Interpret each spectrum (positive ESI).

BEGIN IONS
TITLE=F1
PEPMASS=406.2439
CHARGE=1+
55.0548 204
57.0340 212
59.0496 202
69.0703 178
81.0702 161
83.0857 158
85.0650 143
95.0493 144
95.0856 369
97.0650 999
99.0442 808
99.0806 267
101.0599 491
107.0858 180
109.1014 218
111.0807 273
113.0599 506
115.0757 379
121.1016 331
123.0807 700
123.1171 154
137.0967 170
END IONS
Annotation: Likely formula C19H32O8 ([M+NH4]+, ion C19H36NO8+). Estimated probability 0.88. Eluted at 4.2 min.
Annotated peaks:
m/z 55.0548 C4H7+
m/z 57.0340 C3H5O+
m/z 59.0496 C3H7O+
m/z 69.0703 C5H9+
m/z 81.0702 C6H9+
m/z 83.0857 C6H11+
m/z 85.0650 C5H9O+
m/z 95.0493 C6H7O+
m/z 95.0856 C7H11+
m/z 97.0650 C6H9O+
m/z 99.0442 C5H7O2+
m/z 99.0806 C6H11O+
m/z 101.0599 C5H9O2+
m/z 107.0858 C8H11+
m/z 109.1014 C8H13+
m/z 111.0807 C7H11O+
m/z 113.0599 C6H9O2+
m/z 115.0757 C6H11O2+
m/z 123.1171 C9H15+
m/z 137.0967 C9H13O+

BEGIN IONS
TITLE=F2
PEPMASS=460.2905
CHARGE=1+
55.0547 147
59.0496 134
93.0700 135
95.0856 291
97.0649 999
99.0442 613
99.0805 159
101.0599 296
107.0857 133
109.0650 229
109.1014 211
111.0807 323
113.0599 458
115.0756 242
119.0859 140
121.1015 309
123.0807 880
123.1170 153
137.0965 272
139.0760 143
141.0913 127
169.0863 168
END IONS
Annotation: Likely formula C23H38O8 ([M+NH4]+, ion C23H42NO8+). Estimated probability 0.80. Eluted at 4.3 min.
Annotated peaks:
m/z 55.0547 C4H7+
m/z 59.0496 C3H7O+
m/z 93.0700 C7H9+
m/z 95.0856 C7H11+
m/z 97.0649 C6H9O+
m/z 99.0442 C5H7O2+
m/z 99.0805 C6H11O+
m/z 101.0599 C5H9O2+
m/z 107.0857 C8H11+
m/z 109.0650 C7H9O+
m/z 109.1014 C8H13+
m/z 111.0807 C7H11O+
m/z 113.0599 C6H9O2+
m/z 115.0756 C6H11O2+
m/z 119.0859 C9H11+
m/z 123.1170 C9H15+
m/z 137.0965 C9H13O+
m/z 139.0760 C8H11O2+
m/z 141.0913 C8H13O2+
m/z 169.0863 C9H13O3+

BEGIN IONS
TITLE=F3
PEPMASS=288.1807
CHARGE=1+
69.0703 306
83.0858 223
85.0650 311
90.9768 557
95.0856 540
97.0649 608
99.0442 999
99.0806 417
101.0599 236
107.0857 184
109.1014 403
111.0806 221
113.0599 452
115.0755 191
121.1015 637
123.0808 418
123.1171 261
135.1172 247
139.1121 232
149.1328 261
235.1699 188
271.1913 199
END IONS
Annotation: Best ion formula, uncertain: C14H26NO5+. Estimated probability 0.75. Eluted at 4.3 min.
Annotated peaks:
m/z 69.0703 C5H9+
m/z 83.0858 C6H11+
m/z 85.0650 C5H9O+
m/z 95.0856 C7H11+
m/z 97.0649 C6H9O+
m/z 99.0442 C5H7O2+
m/z 99.0806 C6H11O+
m/z 101.0599 C5H9O2+
m/z 107.0857 C8H11+
m/z 109.1014 C8H13+
m/z 111.0806 C7H11O+
m/z 113.0599 C6H9O2+
m/z 115.0755 C6H11O2+
m/z 123.1171 C9H15+
m/z 135.1172 C10H15+
m/z 139.1121 C9H15O+
m/z 149.1328 C11H17+

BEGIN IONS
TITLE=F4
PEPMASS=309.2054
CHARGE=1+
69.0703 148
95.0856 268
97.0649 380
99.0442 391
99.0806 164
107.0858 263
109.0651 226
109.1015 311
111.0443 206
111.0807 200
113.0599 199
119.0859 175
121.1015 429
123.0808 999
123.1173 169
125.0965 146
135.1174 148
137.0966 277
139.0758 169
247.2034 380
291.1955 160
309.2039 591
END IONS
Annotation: Precursor loses H2O to 291.1955. Tentative formulas, best first: C18H29O4+, score 0.87. If C18H29O4+: peaks explained: 291.1955 C18H27O3+, 139.0758 C8H11O2+, 137.0966 C9H13O+, 135.1174 C10H15+, 125.0965 C8H13O+, 123.1173 C9H15+, 119.0859 C9H11+, 113.0599 C6H9O2+, 111.0807 C7H11O+, 111.0443 C6H7O2+, 109.1015 C8H13+, 109.0651 C7H9O+, 107.0858 C8H11+, 99.0806 C6H11O+, 99.0442 C5H7O2+, 97.0649 C6H9O+, 95.0856 C7H11+, 69.0703 C5H9+. Eluted at 4.3 min.

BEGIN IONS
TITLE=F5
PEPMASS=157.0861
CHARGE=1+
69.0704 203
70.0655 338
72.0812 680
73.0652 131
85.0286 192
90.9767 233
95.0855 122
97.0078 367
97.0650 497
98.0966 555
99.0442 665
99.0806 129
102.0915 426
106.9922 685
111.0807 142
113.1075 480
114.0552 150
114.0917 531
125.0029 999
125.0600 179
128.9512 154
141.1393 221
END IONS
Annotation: Precursor loses CH4O to 125.0600, CH2O2 to 111.0807, C2H4O2 to 97.0650. Small ions: 125.0600 C7H9O2+, 114.0552 C5H8NO2+, 111.0807 C7H11O+, 99.0806 C6H11O+, 99.0442 C5H7O2+, 97.0650 C6H9O+, 95.0855 C7H11+, 85.0286 C4H5O2+, 73.0652 C4H9O+, 69.0704 C5H9+. Eluted at 4.3 min.

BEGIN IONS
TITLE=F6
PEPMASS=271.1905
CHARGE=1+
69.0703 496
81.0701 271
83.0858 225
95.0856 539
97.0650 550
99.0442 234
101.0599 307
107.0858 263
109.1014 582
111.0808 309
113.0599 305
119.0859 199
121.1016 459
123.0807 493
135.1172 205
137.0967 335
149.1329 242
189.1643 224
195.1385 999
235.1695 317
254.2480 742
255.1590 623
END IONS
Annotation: Likely formula C15H26O4 ([M+H]+, ion C15H27O4+). Estimated probability 0.85. Eluted at 4.3 min.
Annotated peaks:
m/z 69.0703 C5H9+
m/z 81.0701 C6H9+
m/z 83.0858 C6H11+
m/z 95.0856 C7H11+
m/z 97.0650 C6H9O+
m/z 99.0442 C5H7O2+
m/z 101.0599 C5H9O2+
m/z 107.0858 C8H11+
m/z 109.1014 C8H13+
m/z 111.0808 C7H11O+
m/z 113.0599 C6H9O2+
m/z 119.0859 C9H11+
m/z 135.1172 C10H15+
m/z 137.0967 C9H13O+
m/z 149.1329 C11H17+
m/z 189.1643 C14H21+
m/z 195.1385 C12H19O2+
m/z 235.1695 C15H23O2+
m/z 255.1590 C14H23O4+

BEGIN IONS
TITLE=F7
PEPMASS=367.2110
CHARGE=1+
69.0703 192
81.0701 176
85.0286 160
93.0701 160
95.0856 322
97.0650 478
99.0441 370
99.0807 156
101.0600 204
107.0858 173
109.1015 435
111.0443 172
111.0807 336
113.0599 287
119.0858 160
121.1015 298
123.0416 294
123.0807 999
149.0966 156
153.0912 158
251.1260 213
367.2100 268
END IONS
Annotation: Best ion formula, uncertain: C18H32NaO6+. Another ion of the same compound would help confirm this. Estimated probability 0.71. Eluted at 4.3 min.
Annotated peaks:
m/z 69.0703 C5H9+
m/z 81.0701 C6H9+
m/z 85.0286 C4H5O2+
m/z 93.0701 C7H9+
m/z 95.0856 C7H11+
m/z 97.0650 C6H9O+
m/z 99.0441 C5H7O2+
m/z 99.0807 C6H11O+
m/z 101.0600 C5H9O2+
m/z 107.0858 C8H11+
m/z 109.1015 C8H13+
m/z 111.0443 C6H7O2+
m/z 111.0807 C7H11O+
m/z 113.0599 C6H9O2+
m/z 119.0858 C9H11+
m/z 123.0416 C5H8NaO2+
m/z 149.0966 C10H13O+
m/z 153.0912 C9H13O2+
m/z 251.1260 C12H20NaO4+
m/z 367.2100 C18H32NaO6+ precursor

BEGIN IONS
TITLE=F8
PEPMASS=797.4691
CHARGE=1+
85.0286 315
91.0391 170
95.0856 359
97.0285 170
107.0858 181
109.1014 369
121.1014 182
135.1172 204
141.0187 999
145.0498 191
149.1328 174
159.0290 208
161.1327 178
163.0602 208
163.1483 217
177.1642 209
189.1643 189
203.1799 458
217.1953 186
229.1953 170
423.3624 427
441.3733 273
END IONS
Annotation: [M+H]+ of C42H68O14; a weak lead is Soyasaponin III, CC1(C)CC(O)C2(C)CCC3(C)C(=CCC4C5(C)CCC(OC6OC(C(=O)O)C(O)C(O)C6OC6OC(CO)C(O)C(O)C6O)C(C)(CO)C5CCC43C)C2C1 or something close to it. Estimated probability 0.52. Eluted at 4.3 min.
Possible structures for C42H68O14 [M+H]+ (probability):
Soyasaponin III, CC1(C)CC(O)C2(C)CCC3(C)C(=CCC4C5(C)CCC(OC6OC(C(=O)O)C(O)C(O)C6OC6OC(CO)C(O)C(O)C6O)C(C)(CO)C5CCC43C)C2C1: 0.29
something else: 0.71
Annotated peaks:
m/z 85.0286 C4H5O2+
m/z 91.0391 C3H7O3+
m/z 95.0856 C7H11+
m/z 97.0285 C5H5O2+
m/z 107.0858 C8H11+
m/z 109.1014 C8H13+
m/z 135.1172 C10H15+
m/z 141.0187 C6H5O4+
m/z 145.0498 C6H9O4+
m/z 149.1328 C11H17+
m/z 159.0290 C6H7O5+
m/z 161.1327 C12H17+
m/z 163.0602 C6H11O5+
m/z 163.1483 C12H19+
m/z 177.1642 C13H21+
m/z 189.1643 C14H21+
m/z 203.1799 C15H23+
m/z 217.1953 C16H25+
m/z 229.1953 C17H25+
m/z 423.3624 C30H47O+
m/z 441.3733 C30H49O2+

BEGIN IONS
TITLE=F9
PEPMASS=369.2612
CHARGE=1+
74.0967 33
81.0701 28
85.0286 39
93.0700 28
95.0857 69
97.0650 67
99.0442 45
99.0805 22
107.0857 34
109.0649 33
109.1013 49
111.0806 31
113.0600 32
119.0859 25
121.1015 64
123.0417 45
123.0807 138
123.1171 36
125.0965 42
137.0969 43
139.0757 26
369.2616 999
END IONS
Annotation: Small ions: 137.0969 C9H13O+, 125.0965 C8H13O+, 123.1171 C9H15+, 119.0859 C9H11+, 113.0600 C6H9O2+, 111.0806 C7H11O+, 109.1013 C8H13+, 109.0649 C7H9O+, 107.0857 C8H11+, 99.0805 C6H11O+, 99.0442 C5H7O2+, 97.0650 C6H9O+, 95.0857 C7H11+, 93.0700 C7H9+, 85.0286 C4H5O2+, 81.0701 C6H9+, 74.0967 C4H12N+. Eluted at 4.4 min.

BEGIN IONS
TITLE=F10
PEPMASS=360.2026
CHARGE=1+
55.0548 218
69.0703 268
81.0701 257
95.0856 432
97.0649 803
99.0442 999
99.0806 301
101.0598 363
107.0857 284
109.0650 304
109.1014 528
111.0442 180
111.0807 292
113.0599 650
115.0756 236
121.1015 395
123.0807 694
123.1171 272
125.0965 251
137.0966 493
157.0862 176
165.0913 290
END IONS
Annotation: Likely formula C17H26O7 ([M+NH4]+, ion C17H30NO7+). Estimated probability 0.78. Eluted at 4.4 min.
Annotated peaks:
m/z 55.0548 C4H7+
m/z 69.0703 C5H9+
m/z 81.0701 C6H9+
m/z 95.0856 C7H11+
m/z 97.0649 C6H9O+
m/z 99.0442 C5H7O2+
m/z 99.0806 C6H11O+
m/z 101.0598 C5H9O2+
m/z 107.0857 C8H11+
m/z 109.0650 C7H9O+
m/z 109.1014 C8H13+
m/z 111.0442 C6H7O2+
m/z 111.0807 C7H11O+
m/z 113.0599 C6H9O2+
m/z 115.0756 C6H11O2+
m/z 123.1171 C9H15+
m/z 125.0965 C8H13O+
m/z 137.0966 C9H13O+
m/z 157.0862 C8H13O3+
m/z 165.0913 C10H13O2+

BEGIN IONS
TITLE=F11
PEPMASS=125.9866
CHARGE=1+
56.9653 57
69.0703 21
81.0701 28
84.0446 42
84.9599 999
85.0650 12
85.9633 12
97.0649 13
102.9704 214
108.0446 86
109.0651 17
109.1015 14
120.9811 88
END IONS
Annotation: Probably not a sample metabolite as such: calcium adduct ion, CaC3H4NO2+. Estimated probability 0.65. Eluted at 4.4 min.

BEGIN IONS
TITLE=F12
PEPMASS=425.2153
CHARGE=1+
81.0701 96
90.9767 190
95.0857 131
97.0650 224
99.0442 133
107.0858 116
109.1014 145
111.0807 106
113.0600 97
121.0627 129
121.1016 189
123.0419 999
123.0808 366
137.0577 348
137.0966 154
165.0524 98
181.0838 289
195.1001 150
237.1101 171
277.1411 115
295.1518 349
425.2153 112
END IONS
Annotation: Best ion formula, uncertain: C20H34NaO8+. Estimated probability 0.55. Eluted at 4.4 min.
Annotated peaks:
m/z 81.0701 C6H9+
m/z 95.0857 C7H11+
m/z 97.0650 C6H9O+
m/z 99.0442 C5H7O2+
m/z 107.0858 C8H11+
m/z 109.1014 C8H13+
m/z 111.0807 C7H11O+
m/z 113.0600 C6H9O2+
m/z 121.0627 C6H10NaO+
m/z 123.0419 C5H8NaO2+
m/z 137.0577 C6H10NaO2+
m/z 137.0966 C9H13O+
m/z 165.0524 C7H10NaO3+
m/z 181.0838 C8H14NaO3+
m/z 195.1001 C9H16NaO3+
m/z 237.1101 C11H18NaO4+
m/z 277.1411 C14H22NaO4+
m/z 295.1518 C14H24NaO5+
m/z 425.2153 C20H34NaO8+ precursor

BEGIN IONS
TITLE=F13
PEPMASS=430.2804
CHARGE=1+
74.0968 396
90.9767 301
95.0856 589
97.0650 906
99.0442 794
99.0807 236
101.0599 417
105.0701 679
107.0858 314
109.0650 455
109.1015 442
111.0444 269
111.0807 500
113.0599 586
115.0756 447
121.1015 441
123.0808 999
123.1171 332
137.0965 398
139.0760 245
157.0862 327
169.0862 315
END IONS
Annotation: Best ion formula, uncertain: C22H40NO7+. Estimated probability 0.80. Eluted at 4.4 min.
Annotated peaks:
m/z 95.0856 C7H11+
m/z 97.0650 C6H9O+
m/z 99.0442 C5H7O2+
m/z 99.0807 C6H11O+
m/z 101.0599 C5H9O2+
m/z 105.0701 C8H9+
m/z 107.0858 C8H11+
m/z 109.0650 C7H9O+
m/z 109.1015 C8H13+
m/z 111.0444 C6H7O2+
m/z 111.0807 C7H11O+
m/z 113.0599 C6H9O2+
m/z 115.0756 C6H11O2+
m/z 123.1171 C9H15+
m/z 137.0965 C9H13O+
m/z 139.0760 C8H11O2+
m/z 157.0862 C8H13O3+
m/z 169.0862 C9H13O3+

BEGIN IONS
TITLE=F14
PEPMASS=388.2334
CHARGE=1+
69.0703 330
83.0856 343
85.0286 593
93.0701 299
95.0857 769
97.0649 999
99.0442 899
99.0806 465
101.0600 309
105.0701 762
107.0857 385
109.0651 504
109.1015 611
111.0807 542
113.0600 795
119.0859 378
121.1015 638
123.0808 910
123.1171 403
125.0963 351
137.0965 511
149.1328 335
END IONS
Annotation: Best ion formula, uncertain: C19H34NO7+. Estimated probability 0.80. Eluted at 4.4 min.
Annotated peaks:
m/z 69.0703 C5H9+
m/z 83.0856 C6H11+
m/z 85.0286 C4H5O2+
m/z 93.0701 C7H9+
m/z 95.0857 C7H11+
m/z 97.0649 C6H9O+
m/z 99.0442 C5H7O2+
m/z 99.0806 C6H11O+
m/z 101.0600 C5H9O2+
m/z 105.0701 C8H9+
m/z 107.0857 C8H11+
m/z 109.0651 C7H9O+
m/z 109.1015 C8H13+
m/z 111.0807 C7H11O+
m/z 113.0600 C6H9O2+
m/z 119.0859 C9H11+
m/z 123.1171 C9H15+
m/z 125.0963 C8H13O+
m/z 137.0965 C9H13O+
m/z 149.1328 C11H17+

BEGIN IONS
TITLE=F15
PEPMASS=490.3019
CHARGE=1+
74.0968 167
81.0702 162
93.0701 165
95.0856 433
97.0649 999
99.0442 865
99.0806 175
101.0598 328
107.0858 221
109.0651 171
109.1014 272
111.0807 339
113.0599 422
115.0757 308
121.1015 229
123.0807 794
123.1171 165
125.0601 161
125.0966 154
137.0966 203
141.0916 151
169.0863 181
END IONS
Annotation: Best ion formula, uncertain: C24H44NO9+. Estimated probability 0.87. Eluted at 4.4 min.
Annotated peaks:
m/z 81.0702 C6H9+
m/z 93.0701 C7H9+
m/z 95.0856 C7H11+
m/z 97.0649 C6H9O+
m/z 99.0442 C5H7O2+
m/z 99.0806 C6H11O+
m/z 101.0598 C5H9O2+
m/z 107.0858 C8H11+
m/z 109.0651 C7H9O+
m/z 109.1014 C8H13+
m/z 111.0807 C7H11O+
m/z 113.0599 C6H9O2+
m/z 115.0757 C6H11O2+
m/z 123.1171 C9H15+
m/z 125.0601 C7H9O2+
m/z 125.0966 C8H13O+
m/z 137.0966 C9H13O+
m/z 141.0916 C8H13O2+
m/z 169.0863 C9H13O3+

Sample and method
Sample origin: Mus musculus
Mass spectrometer: Q Exactive
Preparation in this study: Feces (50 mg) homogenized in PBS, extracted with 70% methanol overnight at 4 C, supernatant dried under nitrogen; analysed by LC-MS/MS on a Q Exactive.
Material: feces
Treatment: mono-colonized with Paraprevotella clara
Data set: Mono-Colonized GF Reporter Mice
Repository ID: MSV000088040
